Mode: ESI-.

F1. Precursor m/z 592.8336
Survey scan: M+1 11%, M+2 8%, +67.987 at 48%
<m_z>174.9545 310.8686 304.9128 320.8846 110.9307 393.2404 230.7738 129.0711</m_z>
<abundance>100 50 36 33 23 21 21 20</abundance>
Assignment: Reads as inorganic or metal-containing ion. Confidence 0.80. Eluted at 1272 s. Energy setting: 25.

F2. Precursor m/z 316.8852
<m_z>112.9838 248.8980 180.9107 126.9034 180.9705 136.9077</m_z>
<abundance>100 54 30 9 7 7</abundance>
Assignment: Reads as inorganic or metal-containing ion. Confidence 0.80. The spectrum may be mixed. Eluted at 1275 s. Energy setting: 25.

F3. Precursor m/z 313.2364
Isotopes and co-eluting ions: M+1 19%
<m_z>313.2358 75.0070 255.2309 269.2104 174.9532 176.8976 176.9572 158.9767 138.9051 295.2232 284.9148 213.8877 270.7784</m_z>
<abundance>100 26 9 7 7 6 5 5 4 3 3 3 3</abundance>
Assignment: C18H33O4-; most likely C18H34O4 as [M-H]-. No structure assigned. Eluted at 1282 s. Energy setting: 25.

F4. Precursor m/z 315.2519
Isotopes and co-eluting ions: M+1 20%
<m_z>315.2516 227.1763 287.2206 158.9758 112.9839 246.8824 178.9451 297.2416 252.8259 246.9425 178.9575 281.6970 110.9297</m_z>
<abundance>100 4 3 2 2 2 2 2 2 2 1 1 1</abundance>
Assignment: Best ion formula, uncertain: C18H35O4-. Eluted at 1283 s. Energy setting: 25.

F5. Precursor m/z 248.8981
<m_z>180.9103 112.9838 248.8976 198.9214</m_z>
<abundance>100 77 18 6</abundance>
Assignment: Reads as inorganic or metal-containing ion. Confidence 0.80. The spectrum may be mixed. Eluted at 1286 s. Energy setting: 25.

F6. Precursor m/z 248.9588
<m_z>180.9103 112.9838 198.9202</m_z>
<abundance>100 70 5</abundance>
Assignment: Reads as inorganic or metal-containing ion. Confidence 0.80. The spectrum may be mixed. Eluted at 1287 s. Energy setting: 25.

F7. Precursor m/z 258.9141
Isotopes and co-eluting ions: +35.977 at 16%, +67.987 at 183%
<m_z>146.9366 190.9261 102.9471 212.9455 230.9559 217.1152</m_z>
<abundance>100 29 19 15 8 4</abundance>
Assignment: Reads as inorganic or metal-containing ion. Confidence 0.80. Eluted at 1288 s. Energy setting: 25.

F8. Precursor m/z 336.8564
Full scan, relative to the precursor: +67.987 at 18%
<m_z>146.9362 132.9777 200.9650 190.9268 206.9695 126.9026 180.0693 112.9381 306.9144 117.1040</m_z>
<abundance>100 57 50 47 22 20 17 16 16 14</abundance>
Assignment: Reads as inorganic or metal-containing ion. Confidence 0.80. Eluted at 1289 s. Energy setting: 25.

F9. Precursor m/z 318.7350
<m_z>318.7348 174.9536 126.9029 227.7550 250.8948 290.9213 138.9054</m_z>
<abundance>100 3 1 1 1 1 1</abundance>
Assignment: Reads as inorganic or metal-containing ion. Confidence 0.80. Eluted at 1292 s. Energy setting: 25.

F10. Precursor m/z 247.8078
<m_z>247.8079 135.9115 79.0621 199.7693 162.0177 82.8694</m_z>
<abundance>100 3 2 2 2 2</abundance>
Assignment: Reads as inorganic or metal-containing ion. Confidence 0.65. Eluted at 1293 s. Energy setting: 25.

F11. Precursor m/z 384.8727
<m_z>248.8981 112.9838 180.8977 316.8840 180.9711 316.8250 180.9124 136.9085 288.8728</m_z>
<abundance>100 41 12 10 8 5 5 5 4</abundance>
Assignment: Reads as inorganic or metal-containing ion. Confidence 0.80. The spectrum may be mixed. Eluted at 1296 s. Energy setting: 25.

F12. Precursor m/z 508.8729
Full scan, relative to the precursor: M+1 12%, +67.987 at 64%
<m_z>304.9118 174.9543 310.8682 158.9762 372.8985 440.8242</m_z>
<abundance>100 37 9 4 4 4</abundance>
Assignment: Reads as inorganic or metal-containing ion. Confidence 0.80. Eluted at 1297 s. Energy setting: 25.

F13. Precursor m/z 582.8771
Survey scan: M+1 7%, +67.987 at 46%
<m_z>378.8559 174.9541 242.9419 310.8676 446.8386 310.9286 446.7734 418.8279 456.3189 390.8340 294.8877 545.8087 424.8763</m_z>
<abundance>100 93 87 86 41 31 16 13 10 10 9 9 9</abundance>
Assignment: Reads as inorganic or metal-containing ion. Confidence 0.80. Eluted at 1297 s. Energy setting: 25.

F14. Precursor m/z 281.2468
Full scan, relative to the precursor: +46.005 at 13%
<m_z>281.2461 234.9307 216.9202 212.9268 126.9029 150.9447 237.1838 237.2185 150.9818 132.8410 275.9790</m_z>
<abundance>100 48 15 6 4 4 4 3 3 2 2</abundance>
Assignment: Reads as inorganic or metal-containing ion. Confidence 0.80. Eluted at 1302 s. Energy setting: 25.

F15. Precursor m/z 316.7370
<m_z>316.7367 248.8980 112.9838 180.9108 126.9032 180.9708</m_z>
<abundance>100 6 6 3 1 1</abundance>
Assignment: Reads as inorganic or metal-containing ion. Confidence 0.80. Eluted at 1302 s. Energy setting: 25.

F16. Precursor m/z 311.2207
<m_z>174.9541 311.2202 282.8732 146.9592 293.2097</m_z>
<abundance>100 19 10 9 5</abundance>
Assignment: Best ion formula, uncertain: C18H31O4-. This spectrum alone may not be enough to confirm it. Some main peaks are unassigned, so the spectrum may be mixed. The spectrum may be mixed. Eluted at 1303 s. Energy setting: 25.

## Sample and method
Mass spectrometer: Thermo Q Exactive Plus Orbitrap
Sample metadata: method: negative mode, reversed phase C18; run type: pooled QC; material: Liver; chromatography: Reversed phase; ACQUITY UPLC CSH C18 (100 x 2.1mm,1.7um)
Data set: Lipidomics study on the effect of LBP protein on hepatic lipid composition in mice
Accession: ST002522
